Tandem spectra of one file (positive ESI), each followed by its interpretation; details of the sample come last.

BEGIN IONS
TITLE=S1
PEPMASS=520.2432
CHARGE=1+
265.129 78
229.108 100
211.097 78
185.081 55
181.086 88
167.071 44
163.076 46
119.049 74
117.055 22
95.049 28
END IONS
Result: Low-mass fragments fit 117.055 C5H9O3+, 95.049 C6H7O+. tR 0.8 min.

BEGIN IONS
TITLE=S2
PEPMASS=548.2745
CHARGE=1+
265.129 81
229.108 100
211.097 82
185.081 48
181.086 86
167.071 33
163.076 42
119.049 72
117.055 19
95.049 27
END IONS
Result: Low-mass fragments fit 117.055 C5H9O3+, 95.049 C6H7O+. Tentative formulas, best first: C22H48NO10P2+ (100% of fragment height). tR 0.8 min.

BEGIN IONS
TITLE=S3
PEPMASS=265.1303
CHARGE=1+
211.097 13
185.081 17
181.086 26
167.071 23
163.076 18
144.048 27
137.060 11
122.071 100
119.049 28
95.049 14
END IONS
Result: Low-mass fragments fit 122.071 C6H8N3+, 95.049 C6H7O+. tR 0.8 min.

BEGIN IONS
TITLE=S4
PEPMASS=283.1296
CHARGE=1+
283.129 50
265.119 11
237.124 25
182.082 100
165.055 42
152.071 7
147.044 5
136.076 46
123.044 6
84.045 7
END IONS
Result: [M+H]+ of C13H18N2O5; a weak lead is Thr-Tyr, CC(O)C(N)C(=O)NC(Cc1ccc(O)cc1)C(=O)O or something close to it. Likely class: Carboxylic acids and derivatives. tR 0.8 min.
Peaks:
  283.129 C13H19N2O5+ (precursor)
  265.119 C13H17N2O4+ (loss of H2O)
  237.124 C12H17N2O3+ (loss of CH2O2)
  182.082 C9H12NO3+
  165.055 C9H9O3+
  152.071 C8H10NO2+
  147.044 C9H7O2+
  136.076 C8H10NO+
  123.044 C7H7O2+
  84.045 C4H6NO+
Ranked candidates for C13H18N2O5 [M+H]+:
  Thr-Tyr, CC(O)C(N)C(=O)NC(Cc1ccc(O)cc1)C(=O)O, p=0.67
  not listed, p=0.33

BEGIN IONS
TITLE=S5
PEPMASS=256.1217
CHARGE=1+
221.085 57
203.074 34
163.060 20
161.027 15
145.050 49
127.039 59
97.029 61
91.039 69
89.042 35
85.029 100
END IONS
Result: Tentatively IPTG, CC(C)SC1OC(CO)C(O)C(O)C1O (C9H18O5S, [M+NH4]+). Likely class: Organooxygen compounds. tR 0.8 min.
Peaks:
  221.085 C9H17O4S+ (loss of H2O + NH3)
  203.074 C9H15O3S+ (loss of 2 H2O + NH3)
  163.060 C6H11O5+ (loss of C3H11NS)
  161.027 C6H9O3S+ (loss of C3H13NO2)
  145.050 C6H9O4+
  127.039 C6H7O3+
  97.029 C5H5O2+
  91.039 C3H7O3+
  89.042 C4H9S+
  85.029 C4H5O2+
Ranked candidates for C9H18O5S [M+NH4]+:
  IPTG, CC(C)SC1OC(CO)C(O)C(O)C1O, p=0.59
  2-(hydroxymethyl)-6-propylsulfanyloxane-3,4,5-triol, CCCSC1OC(CO)C(O)C(O)C1O, p=0.11
  CC(C)SC1OC(C(O)CO)C(O)C1O, p=0.04
  CCCSC1OC(C(O)CO)C(O)C1O, p=0.03
  not listed, p=0.23

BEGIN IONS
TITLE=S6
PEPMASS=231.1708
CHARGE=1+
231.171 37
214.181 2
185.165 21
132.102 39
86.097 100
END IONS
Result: C11H23N2O3+; most likely C11H22N2O3 as [M+H]+. No structure assigned. Likely class: Carboxylic acids and derivatives. tR 1.5 min.
Peaks:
  231.171 C11H23N2O3+ (precursor)
  185.165 C10H21N2O+ (loss of CH2O2)
  132.102 C6H14NO2+ (loss of C5H9NO)
  86.097 C5H12N+
Ranked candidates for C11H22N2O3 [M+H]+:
  Valylleucine, CC(C)CC(NC(=O)C(N)C(C)C)C(=O)O, p=0.25
  ValylIsoleucine, CCC(C)C(NC(=O)C(N)C(C)C)C(=O)O, p=0.11
  Leucylvaline, CC(C)CC(N)C(=O)NC(C(=O)O)C(C)C, p=0.04
  not listed, p=0.60

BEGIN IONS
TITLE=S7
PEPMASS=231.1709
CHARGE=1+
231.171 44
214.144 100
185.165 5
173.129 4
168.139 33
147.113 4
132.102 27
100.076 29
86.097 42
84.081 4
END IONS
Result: [M+H]+ of C11H22N2O3; a weak lead is 2-(5-aminopentanoylamino)-4-methylpentanoic acid, CC(C)CC(NC(=O)CCCCN)C(=O)O or something close to it. Likely class: Carboxylic acids and derivatives. tR 2.0 min.
Peaks:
  231.171 C11H23N2O3+ (precursor)
  214.144 C11H20NO3+ (loss of NH3)
  185.165 C10H21N2O+ (loss of CH2O2)
  173.129 C8H17N2O2+ (loss of C3H6O)
  168.139 C10H18NO+ (loss of CH5NO2)
  132.102 C6H14NO2+ (loss of C5H9NO)
  100.076 C5H10NO+
  86.097 C5H12N+
  84.081 C5H10N+
Ranked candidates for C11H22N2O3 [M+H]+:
  2-(5-aminopentanoylamino)-4-methylpentanoic acid, CC(C)CC(NC(=O)CCCCN)C(=O)O, p=0.63
  not listed, p=0.37

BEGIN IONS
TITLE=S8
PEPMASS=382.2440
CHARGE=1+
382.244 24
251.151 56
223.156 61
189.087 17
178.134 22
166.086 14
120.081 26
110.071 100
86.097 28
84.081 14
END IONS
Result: [M+H]+ of C18H31N5O4; a weak lead is CCC(C)C(NC(=O)C(Cc1cnc[nH]1)NC(=O)C(N)CC(C)C)C(=O)O or something close to it. Likely class: Polypeptides. tR 2.0 min.
Peaks:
  382.244 C18H32N5O4+ (precursor)
  251.151 C12H19N4O2+
  223.156 C11H19N4O+
  189.087 C7H13N2O4+
  178.134 C10H16N3+
  166.086 C9H12NO2+
  120.081 C8H10N+
  110.071 C5H8N3+
  86.097 C5H12N+
  84.081 C5H10N+

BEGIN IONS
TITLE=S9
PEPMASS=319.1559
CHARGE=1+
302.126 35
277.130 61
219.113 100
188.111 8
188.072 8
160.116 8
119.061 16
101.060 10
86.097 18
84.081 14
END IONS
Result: Low-mass fragments fit 119.061 C7H7N2+, 101.060 C5H9O2+, 86.097 C5H12N+, 84.081 C5H10N+. Often a marker: 86.097 (leucine or isoleucine immonium); isomers are possible. tR 2.1 min.

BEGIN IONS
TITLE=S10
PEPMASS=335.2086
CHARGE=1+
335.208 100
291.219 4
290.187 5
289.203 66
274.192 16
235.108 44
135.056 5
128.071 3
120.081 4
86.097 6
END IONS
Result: Losses from the precursor: CH2O2 to 289.203. Tentative formulas, best first: C17H27N4O3+ (94% of fragment height). The first would be C17H26N4O3 as [M+H]+. Under C17H27N4O3+: assigned ions: 291.219 C16H27N4O+, 290.187 C16H24N3O2+, 289.203 C16H25N4O+, 274.192 C16H24N3O+, 235.108 C12H15N2O3+, 135.056 C7H7N2O+, 128.071 C6H10NO2+, 120.081 C8H10N+, 86.097 C5H12N+. tR 2.1 min.

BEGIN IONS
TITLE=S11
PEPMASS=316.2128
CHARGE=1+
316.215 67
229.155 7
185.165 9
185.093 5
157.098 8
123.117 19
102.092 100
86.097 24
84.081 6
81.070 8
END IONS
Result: Low-mass fragments fit 123.117 C9H15+, 102.092 C5H12NO+, 86.097 C5H12N+, 84.081 C5H10N+, 81.070 C6H9+. Often a marker: 86.097 (leucine or isoleucine immonium); isomers are possible. Tentative formulas, best first: C16H30NO5+ (61% of fragment height). tR 2.1 min.

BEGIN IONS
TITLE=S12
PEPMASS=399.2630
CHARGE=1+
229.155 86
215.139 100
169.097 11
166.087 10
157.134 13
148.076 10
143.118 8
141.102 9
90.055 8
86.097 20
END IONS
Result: [M+H]+ of C19H34N4O5; a weak lead is CCC(C)C(NC(=O)C1CCCN1C(=O)C(NC(=O)C(C)N)C(C)C)C(=O)O or something close to it. tR 2.1 min.
Peaks:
  229.155 C11H21N2O3+
  215.139 C10H19N2O3+
  169.097 C8H13N2O2+
  166.087 C9H12NO2+
  157.134 C8H17N2O+
  148.076 C9H10NO+
  143.118 C7H15N2O+
  141.102 C7H13N2O+
  90.055 C3H8NO2+
  86.097 C5H12N+
Ranked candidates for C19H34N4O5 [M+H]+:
  CCC(C)C(NC(=O)C1CCCN1C(=O)C(NC(=O)C(C)N)C(C)C)C(=O)O, p=0.17
  not listed, p=0.83

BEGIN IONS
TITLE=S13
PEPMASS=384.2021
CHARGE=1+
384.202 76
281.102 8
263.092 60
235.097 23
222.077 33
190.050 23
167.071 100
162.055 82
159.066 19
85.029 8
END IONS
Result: Low-mass fragments fit 159.066 C7H11O4+, 85.029 C4H5O2+. Tentative formulas, best first: C19H30NO7+ (76% of fragment height). tR 2.2 min.

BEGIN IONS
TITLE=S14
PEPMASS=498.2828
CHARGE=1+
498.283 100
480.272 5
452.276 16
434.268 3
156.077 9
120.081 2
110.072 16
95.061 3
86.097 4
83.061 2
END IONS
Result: Losses from the precursor: H2O to 480.272, CH2O2 to 452.276, CH2O2 + H2O to 434.268. Tentative formulas, best first: C24H40N3O8+ (88% of fragment height). The first would be C24H39N3O8 as [M+H]+. Under C24H40N3O8+: fragment formulas: 480.272 C24H38N3O7+, 452.276 C23H38N3O6+, 156.077 C6H10N3O2+, 120.081 C8H10N+, 110.072 C5H8N3+, 95.061 C5H7N2+, 86.097 C5H12N+, 83.061 C4H7N2+. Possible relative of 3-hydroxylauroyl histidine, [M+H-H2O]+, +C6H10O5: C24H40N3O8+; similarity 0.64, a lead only. tR 2.2 min.

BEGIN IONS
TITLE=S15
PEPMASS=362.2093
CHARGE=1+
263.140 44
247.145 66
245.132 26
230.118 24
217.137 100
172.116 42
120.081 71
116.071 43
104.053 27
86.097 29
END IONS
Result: C19H28N3O4+; most likely C19H27N3O4 as [M+H]+. No structure assigned. A better scan would help confirm this. tR 2.2 min.
Peaks:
  263.140 C14H19N2O3+ (loss of C5H9NO)
  247.145 C14H19N2O2+
  230.118 C14H16NO2+
  120.081 C8H10N+
  116.071 C5H10NO2+
  86.097 C5H12N+

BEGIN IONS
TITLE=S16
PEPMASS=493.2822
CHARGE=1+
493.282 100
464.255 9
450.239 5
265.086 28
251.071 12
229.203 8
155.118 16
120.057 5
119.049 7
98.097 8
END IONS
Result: [M+H]+ of C28H36N4O4; a weak lead is O=C1C2c3cc(ccc3OC2c2ccc(O)cc2)C2CC(O)=NCCCN1CCCCNCCCN2 or something close to it. tR 2.2 min.
Peaks:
  493.282 C28H37N4O4+ (precursor)
  464.255 C27H34N3O4+ (loss of CH3N)
  450.239 C26H32N3O4+ (loss of C2H5N)
  265.086 C17H13O3+
  251.071 C16H11O3+
  229.203 C11H25N4O+
  155.118 C8H15N2O+
  120.057 C8H8O+•
  119.049 C8H7O+
  98.097 C6H12N+
Ranked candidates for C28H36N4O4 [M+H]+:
  O=C1C2c3cc(ccc3OC2c2ccc(O)cc2)C2CC(O)=NCCCN1CCCCNCCCN2, p=0.35
  O=C1CC2NCCCNCCCCN(CCCN1)C(=O)C=Cc1ccc(O)c(c1)Oc1ccc2cc1, p=0.12
  O=C1CC2NCCCNCCCCN(CCCN1)C(=O)C1c3c(cccc32)OC1c1ccc(O)cc1, p=0.11
  O=C1CC2NCCCCNCCCN(CCCN1)C(=O)C1c3cc2ccc3OC1c1ccc(O)cc1, p=0.06
  not listed, p=0.36

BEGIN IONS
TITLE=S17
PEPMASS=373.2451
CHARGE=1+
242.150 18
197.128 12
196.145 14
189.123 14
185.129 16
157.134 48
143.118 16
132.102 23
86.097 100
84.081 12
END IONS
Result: C17H33N4O5+; most likely C17H32N4O5 as [M+H]+. No structure assigned. tR 2.2 min.
Peaks:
  242.150 C11H20N3O3+
  197.128 C10H17N2O2+
  196.145 C10H18N3O+
  189.123 C8H17N2O3+
  185.129 C9H17N2O2+
  157.134 C8H17N2O+
  143.118 C7H15N2O+
  132.102 C6H14NO2+
  86.097 C5H12N+
  84.081 C5H10N+

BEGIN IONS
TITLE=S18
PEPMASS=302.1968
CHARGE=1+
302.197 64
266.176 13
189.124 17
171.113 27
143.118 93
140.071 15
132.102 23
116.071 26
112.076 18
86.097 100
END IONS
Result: Tentative composition C15H28NO5+. A better scan would help confirm this. tR 2.2 min.
Peaks:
  302.197 C15H28NO5+ (precursor)
  266.176 C15H24NO3+ (loss of 2 H2O)
  140.071 C7H10NO2+
  132.102 C6H14NO2+
  116.071 C5H10NO2+
  112.076 C6H10NO+
  86.097 C5H12N+

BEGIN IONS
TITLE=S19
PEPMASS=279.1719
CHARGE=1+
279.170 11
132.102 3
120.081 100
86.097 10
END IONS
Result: [M+H]+ of C15H22N2O3; a weak lead is H-Phe-Leu-OH, CC(C)CC(NC(=O)C(N)Cc1ccccc1)C(=O)O or something close to it. Likely class: Carboxylic acids and derivatives. tR 2.2 min.
Peaks:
  279.170 C15H23N2O3+ (precursor)
  120.081 C8H10N+
  86.097 C5H12N+

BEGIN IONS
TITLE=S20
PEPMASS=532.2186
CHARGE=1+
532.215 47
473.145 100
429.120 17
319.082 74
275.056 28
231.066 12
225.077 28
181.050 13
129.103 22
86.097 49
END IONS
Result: Losses from the precursor: C3H9N to 473.145. Low-mass fragments fit 129.103 C6H13N2O+, 86.097 C5H12N+. Often a marker: 86.097 (leucine or isoleucine immonium); isomers are possible. tR 2.2 min.

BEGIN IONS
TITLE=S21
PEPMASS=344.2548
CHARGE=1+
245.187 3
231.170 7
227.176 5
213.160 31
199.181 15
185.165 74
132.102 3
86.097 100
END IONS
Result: [M+H]+ of C17H33N3O4; a weak lead is Val-Leu-Ile, CCC(C)C(NC(=O)C(CC(C)C)NC(=O)C(N)C(C)C)C(=O)O or something close to it. Likely class: Polypeptides. tR 2.2 min.
Peaks:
  231.170 C11H23N2O3+
  227.176 C12H23N2O2+
  213.160 C11H21N2O2+
  199.181 C11H23N2O+
  185.165 C10H21N2O+
  86.097 C5H12N+

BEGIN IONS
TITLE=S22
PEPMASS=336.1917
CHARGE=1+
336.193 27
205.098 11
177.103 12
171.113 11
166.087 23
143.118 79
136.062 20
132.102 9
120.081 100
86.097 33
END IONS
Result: [M+H]+ of C17H25N3O4; a weak lead is Gly-Leu-Phe, CC(C)CC(NC(=O)CN)C(=O)NC(Cc1ccccc1)C(=O)O or something close to it. tR 2.3 min.
Peaks:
  336.193 C17H26N3O4+ (precursor)
  205.098 C11H13N2O2+
  177.103 C10H13N2O+
  171.113 C8H15N2O2+
  166.087 C9H12NO2+
  143.118 C7H15N2O+
  132.102 C6H14NO2+
  120.081 C8H10N+
  86.097 C5H12N+
Ranked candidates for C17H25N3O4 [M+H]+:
  Gly-Leu-Phe, CC(C)CC(NC(=O)CN)C(=O)NC(Cc1ccccc1)C(=O)O, p=0.29
  Gly-Phe-Leu, CC(C)CC(NC(=O)C(Cc1ccccc1)NC(=O)CN)C(=O)O, p=0.05
  Gly-Phe-Ile, CCC(C)C(NC(=O)C(Cc1ccccc1)NC(=O)CN)C(=O)O, p=0.05
  Gly-Ile-Phe, CCC(C)C(NC(=O)CN)C(=O)NC(Cc1ccccc1)C(=O)O, p=0.05
  not listed, p=0.56

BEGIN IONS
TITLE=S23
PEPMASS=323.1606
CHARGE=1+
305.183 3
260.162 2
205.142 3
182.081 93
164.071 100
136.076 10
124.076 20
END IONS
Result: Tentative composition C16H23N2O5+. tR 2.3 min.
Peaks:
  182.081 C9H12NO3+
  164.071 C9H10NO2+
  136.076 C8H10NO+
  124.076 C7H10NO+

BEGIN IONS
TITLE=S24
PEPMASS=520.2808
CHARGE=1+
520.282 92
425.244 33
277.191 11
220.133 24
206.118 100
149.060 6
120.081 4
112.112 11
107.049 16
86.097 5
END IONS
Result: Low-mass fragments fit 112.112 C7H14N+, 107.049 C7H7O+. Tentative formulas, best first: C30H38N3O5+ (96% of fragment height). tR 2.3 min.

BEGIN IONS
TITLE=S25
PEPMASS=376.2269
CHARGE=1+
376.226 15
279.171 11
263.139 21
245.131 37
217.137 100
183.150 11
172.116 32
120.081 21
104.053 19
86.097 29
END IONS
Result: C17H34N3O4S+; most likely C17H33N3O4S as [M+H]+. No structure assigned. A better scan would help confirm this. tR 2.4 min.
Peaks:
  376.226 C17H34N3O4S+ (precursor)
  279.171 C15H23N2O3+ (loss of C2H11NOS)
  245.131 C11H21N2O2S+
  217.137 C10H21N2OS+
  183.150 C10H19N2O+
  172.116 C9H18NS+
  120.081 C8H10N+
  104.053 C4H10NS+
  86.097 C5H12N+

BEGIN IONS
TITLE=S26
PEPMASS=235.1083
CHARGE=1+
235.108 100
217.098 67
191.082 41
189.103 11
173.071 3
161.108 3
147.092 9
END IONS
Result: Tentatively 4-(2-hydroxyethyl)-6,7-dimethyl-1H-quinoxaline-2,3-dione, Cc1cc2[nH]c(=O)c(=O)n(CCO)c2cc1C (C12H14N2O3, [M+H]+). tR 2.4 min.
Peaks:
  235.108 C12H15N2O3+ (precursor)
  217.098 C12H13N2O2+ (loss of H2O)
  191.082 C10H11N2O2+ (loss of C2H4O)
  189.103 C11H13N2O+ (loss of CH2O2)
  173.071 C10H9N2O+ (loss of C2H6O2)
  161.108 C10H13N2+ (loss of C2H2O3)
  147.092 C9H11N2+ (loss of C3H4O3)
Ranked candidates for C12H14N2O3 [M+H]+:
  4-(2-hydroxyethyl)-6,7-dimethyl-1H-quinoxaline-2,3-dione, Cc1cc2[nH]c(=O)c(=O)n(CCO)c2cc1C, p=0.56
  not listed, p=0.44

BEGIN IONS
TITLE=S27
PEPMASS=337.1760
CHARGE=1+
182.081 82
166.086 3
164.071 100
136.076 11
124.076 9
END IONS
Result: C17H25N2O5+; most likely C17H24N2O5 as [M+H]+. No structure assigned. A better scan would help confirm this. tR 2.5 min.
Peaks:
  182.081 C9H12NO3+
  164.071 C9H10NO2+
  136.076 C8H10NO+
  124.076 C7H10NO+

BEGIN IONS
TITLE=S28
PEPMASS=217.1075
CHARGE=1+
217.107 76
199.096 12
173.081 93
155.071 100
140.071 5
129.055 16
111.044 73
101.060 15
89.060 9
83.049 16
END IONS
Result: Tentatively Lactone G (AA-DEG), O=C1CCCCC(=O)OCCOCCO1 (C10H16O5, [M+H]+). tR 2.5 min.
Peaks:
  217.107 C10H17O5+ (precursor)
  199.096 C10H15O4+ (loss of H2O)
  173.081 C8H13O4+ (loss of C2H4O)
  155.071 C8H11O3+ (loss of C2H6O2)
  129.055 C6H9O3+ (loss of C4H8O2)
  111.044 C6H7O2+
  101.060 C5H9O2+
  89.060 C4H9O2+
  83.049 C5H7O+
Ranked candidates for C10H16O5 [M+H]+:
  Lactone G (AA-DEG), O=C1CCCCC(=O)OCCOCCO1, p=0.62
  not listed, p=0.38

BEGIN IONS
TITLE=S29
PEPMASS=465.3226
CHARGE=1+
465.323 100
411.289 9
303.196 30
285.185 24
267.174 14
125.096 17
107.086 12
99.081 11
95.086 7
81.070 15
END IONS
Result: [M+H]+ of C27H44O6; a weak lead is Ecdysone, CC(C(O)CCC(C)(C)O)C1CCC2(O)C3=CC(=O)C4CC(O)C(O)CC4(C)C3CCC12C or something close to it. Likely class: Steroids and steroid derivatives. tR 2.5 min.
Peaks:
  465.323 C27H45O6+ (precursor)
  411.289 C27H39O3+ (loss of 3 H2O)
  303.196 C19H27O3+
  125.096 C8H13O+
  107.086 C8H11+
  99.081 C6H11O+
  95.086 C7H11+
  81.070 C6H9+
Ranked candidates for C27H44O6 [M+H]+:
  CC(C)(O)CCC(O)C(C)(O)C1CCC2C3=CC(=O)C4CC(O)C(O)CC4(C)C3CCC21C, p=0.14
  Ecdysone, CC(C(O)CCC(C)(C)O)C1CCC2(O)C3=CC(=O)C4CC(O)C(O)CC4(C)C3CCC12C, p=0.05
  2-Deoxy-20-hydroxyecdysone, CC(C)(O)CCC(O)C(C)(O)C1CCC2(O)C3=CC(=O)C4CC(O)CCC4(C)C3CCC12C, p=0.03
  not listed, p=0.78

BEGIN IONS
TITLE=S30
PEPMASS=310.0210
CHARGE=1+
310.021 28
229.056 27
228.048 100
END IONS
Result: Tentative formulas, best first: C13H12NO4S2+ (84% of fragment height); C7H13NNaO9S+ (84% of fragment height). tR 2.5 min.

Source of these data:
Sample origin: Mus musculus
MS platform: Q Exactive
Preparation in this study: Fecal extracts analysed by untargeted LC-MS/MS on a Q Exactive.
Material: feces
Treatment: BSH active (BSH+)
Medium: normal chow diet
Dataset: BSH diet mouse fecal QE
Repository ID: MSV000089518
